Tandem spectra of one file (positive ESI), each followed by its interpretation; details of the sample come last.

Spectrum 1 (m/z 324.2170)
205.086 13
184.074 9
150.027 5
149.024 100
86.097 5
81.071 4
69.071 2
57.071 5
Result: Tentatively 2-O-(3-methylbutyl) 1-O-pentyl benzene-1,2-dicarboxylate, CCCCCOC(=O)c1ccccc1C(=O)OCCC(C)C or a related isomer (C18H26O4, [M+NH4]+). Likely class: Benzene and substituted derivatives. Estimated probability 0.50. Eluted at 2.4 min.
Assigned peaks: 57.071 C4H9+; 149.024 C8H5O3+

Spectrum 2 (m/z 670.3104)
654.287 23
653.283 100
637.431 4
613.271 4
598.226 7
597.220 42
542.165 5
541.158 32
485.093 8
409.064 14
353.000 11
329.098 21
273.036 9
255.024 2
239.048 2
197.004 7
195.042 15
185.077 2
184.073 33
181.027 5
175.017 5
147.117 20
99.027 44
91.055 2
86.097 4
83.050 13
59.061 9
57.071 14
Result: Ranked ion formulas (unconfirmed): C34H45FN5O6S+ (score 0.09, explains 100%). Fragments with one fitting formula: 147.117 C11H15+, 83.050 C5H7O+, 59.061 C2H7N2+, 57.071 C4H9+. Eluted at 2.5 min.

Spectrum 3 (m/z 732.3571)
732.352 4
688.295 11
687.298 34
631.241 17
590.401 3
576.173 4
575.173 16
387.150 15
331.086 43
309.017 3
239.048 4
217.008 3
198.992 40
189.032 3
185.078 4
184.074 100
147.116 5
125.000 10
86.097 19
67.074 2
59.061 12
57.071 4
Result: Fragments with one fitting formula: 86.097 C5H12N+, 59.061 C2H7N2+. Eluted at 2.5 min.

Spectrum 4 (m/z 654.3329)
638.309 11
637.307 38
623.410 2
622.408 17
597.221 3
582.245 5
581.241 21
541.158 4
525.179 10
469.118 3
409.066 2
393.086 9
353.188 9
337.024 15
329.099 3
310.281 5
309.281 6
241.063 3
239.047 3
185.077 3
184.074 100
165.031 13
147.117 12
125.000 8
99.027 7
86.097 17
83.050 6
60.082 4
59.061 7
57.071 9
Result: Ion formula probably C33H54NO8P2+. Estimated probability 0.81. Eluted at 2.5 min.
Assigned peaks: 57.071 C4H9+; 83.050 C5H7O+; 125.000 C2H6O4P+; 147.117 C11H15+; 165.031 C5H10O4P+; 309.281 C20H37O2+; 337.024 C11H15O8P2+; 353.188 C19H30O4P+; 393.086 C15H23O8P2+; 637.307 C33H51O8P2+ (NH3 lost)

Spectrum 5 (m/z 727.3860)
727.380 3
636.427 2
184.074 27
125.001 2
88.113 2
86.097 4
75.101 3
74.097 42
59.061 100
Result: Fragments with one fitting formula: 74.097 C4H12N+, 59.061 C2H7N2+. Eluted at 2.5 min.

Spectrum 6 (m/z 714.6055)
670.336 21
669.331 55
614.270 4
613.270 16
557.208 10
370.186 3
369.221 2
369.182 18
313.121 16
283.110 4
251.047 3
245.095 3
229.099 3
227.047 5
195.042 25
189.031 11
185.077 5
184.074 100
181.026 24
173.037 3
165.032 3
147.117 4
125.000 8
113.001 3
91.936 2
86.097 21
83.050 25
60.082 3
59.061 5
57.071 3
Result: Fragments with one fitting formula: 86.097 C5H12N+, 83.050 C5H7O+, 59.061 C2H7N2+. Eluted at 2.4 min.

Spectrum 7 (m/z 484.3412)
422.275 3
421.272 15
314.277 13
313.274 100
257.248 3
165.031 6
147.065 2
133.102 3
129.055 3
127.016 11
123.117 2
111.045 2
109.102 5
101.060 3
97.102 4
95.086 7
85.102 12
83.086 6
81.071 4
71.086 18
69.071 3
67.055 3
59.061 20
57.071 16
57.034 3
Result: C23H51NO7P+; most likely C23H47O7P as [M+NH4]+. No structure assigned. Estimated probability 0.80. Eluted at 2.4 min.
Chance of each structure for C23H47O7P [M+NH4]+: 0.12 CCCCCCCCCCCCCCCC(=O)OCC(O)COP(=O)(OCC)OCC (in silico); 0.88 not listed
Assigned peaks: 57.071 C4H9+; 71.086 C5H11+; 81.071 C6H9+; 83.086 C6H11+; 85.102 C6H13+; 95.086 C7H11+; 109.102 C8H13+; 127.016 C2H8O4P+; 165.031 C5H10O4P+; 313.274 C19H37O3+; 421.272 C21H42O6P+ (C2H9NO lost)

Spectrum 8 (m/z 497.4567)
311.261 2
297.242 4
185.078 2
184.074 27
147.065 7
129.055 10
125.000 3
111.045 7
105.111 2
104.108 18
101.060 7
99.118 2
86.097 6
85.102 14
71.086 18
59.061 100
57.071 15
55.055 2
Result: Ion formula C31H61O4+; adduct and structure open. Some main peaks are unassigned, so the spectrum may be mixed. Eluted at 2.5 min.

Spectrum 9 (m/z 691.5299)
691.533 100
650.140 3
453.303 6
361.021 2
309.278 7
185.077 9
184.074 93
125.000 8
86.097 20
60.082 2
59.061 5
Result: Fragments with one fitting formula: 86.097 C5H12N+, 59.061 C2H7N2+. Eluted at 2.4 min.

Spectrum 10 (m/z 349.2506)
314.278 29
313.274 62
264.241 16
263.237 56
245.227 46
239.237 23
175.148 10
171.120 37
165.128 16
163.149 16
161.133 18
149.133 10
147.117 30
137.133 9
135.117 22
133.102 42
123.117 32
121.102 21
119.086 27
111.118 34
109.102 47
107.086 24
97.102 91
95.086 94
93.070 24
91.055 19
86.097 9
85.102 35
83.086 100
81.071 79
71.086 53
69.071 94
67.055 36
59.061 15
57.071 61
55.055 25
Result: Ion formula probably C19H38ClO3+. Another ion of the same compound would help confirm this. Estimated probability 0.70. Eluted at 2.5 min.
Assigned peaks: 55.055 C4H7+; 57.071 C4H9+; 67.055 C5H7+; 69.071 C5H9+; 71.086 C5H11+; 81.071 C6H9+; 83.086 C6H11+; 85.102 C6H13+; 91.055 C7H7+; 93.070 C7H9+; 95.086 C7H11+; 97.102 C7H13+; 107.086 C8H11+; 109.102 C8H13+; 111.118 C8H15+; 119.086 C9H11+; 121.102 C9H13+; 123.117 C9H15+; 133.102 C10H13+; 135.117 C10H15+; 137.133 C10H17+; 147.117 C11H15+; 149.133 C11H17+; 161.133 C12H17+; 163.149 C12H19+; 165.128 C11H17O+; 175.148 C13H19+; 239.237 C16H31O+; 245.227 C18H29+; 263.237 C18H31O+ (CH7ClO2 lost); 313.274 C19H37O3+ (HCl lost)

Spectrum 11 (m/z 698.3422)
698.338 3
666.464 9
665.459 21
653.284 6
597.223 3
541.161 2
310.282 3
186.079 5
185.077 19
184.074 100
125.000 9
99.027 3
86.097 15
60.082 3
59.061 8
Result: Fragments with one fitting formula: 86.097 C5H12N+, 59.061 C2H7N2+. Eluted at 2.5 min.

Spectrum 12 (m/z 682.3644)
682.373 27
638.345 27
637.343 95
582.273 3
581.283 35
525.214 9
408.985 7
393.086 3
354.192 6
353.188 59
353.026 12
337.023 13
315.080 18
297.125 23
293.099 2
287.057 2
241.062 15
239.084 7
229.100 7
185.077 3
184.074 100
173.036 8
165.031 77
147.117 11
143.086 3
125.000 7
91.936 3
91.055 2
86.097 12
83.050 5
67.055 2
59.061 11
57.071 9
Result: Fragments with one fitting formula: 147.117 C11H15+, 86.097 C5H12N+, 59.061 C2H7N2+, 57.071 C4H9+. Eluted at 2.5 min.

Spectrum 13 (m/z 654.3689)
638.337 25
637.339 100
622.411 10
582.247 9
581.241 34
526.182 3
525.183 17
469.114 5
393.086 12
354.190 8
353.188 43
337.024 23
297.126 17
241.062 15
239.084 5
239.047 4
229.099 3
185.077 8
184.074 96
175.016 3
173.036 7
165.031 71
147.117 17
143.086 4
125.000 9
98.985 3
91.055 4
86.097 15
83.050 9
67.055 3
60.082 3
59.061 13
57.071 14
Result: Fragments with one fitting formula: 147.117 C11H15+, 86.097 C5H12N+, 83.050 C5H7O+, 59.061 C2H7N2+, 57.071 C4H9+. Eluted at 2.4 min.

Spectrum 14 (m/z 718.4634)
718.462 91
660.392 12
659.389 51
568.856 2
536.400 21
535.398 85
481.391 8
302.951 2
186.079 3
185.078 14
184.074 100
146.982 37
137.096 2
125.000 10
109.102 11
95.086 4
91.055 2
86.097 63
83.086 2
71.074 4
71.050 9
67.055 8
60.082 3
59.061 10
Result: Ion formula probably C35H70NNaO10P+. Estimated probability 0.54. Eluted at 2.4 min.
Assigned peaks: 67.055 C5H7+; 71.050 C4H7O+; 86.097 C5H12N+; 109.102 C8H13+; 146.982 C2H5NaO4P+; 535.398 C30H56NaO6+; 659.389 C32H61NaO10P+ (C3H9N lost); 718.462 C35H70NNaO10P+ (precursor)

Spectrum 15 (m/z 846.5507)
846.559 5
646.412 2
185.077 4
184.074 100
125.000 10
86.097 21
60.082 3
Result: Tentatively the lipid PC 36:4;O4 (C44H80NO12P, [M+H]+). Estimated probability 0.51. Eluted at 2.4 min.
Assigned peaks: 86.097 C5H12N+; 125.000 C2H6O4P+; 846.559 C44H81NO12P+ (precursor)

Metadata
Organism or sample type: Homo sapiens
Preparation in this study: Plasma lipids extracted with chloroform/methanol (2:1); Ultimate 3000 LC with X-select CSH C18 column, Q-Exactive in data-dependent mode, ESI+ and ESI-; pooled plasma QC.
Material: plasma
Extract: chloroform/methanol (2:1)
Project: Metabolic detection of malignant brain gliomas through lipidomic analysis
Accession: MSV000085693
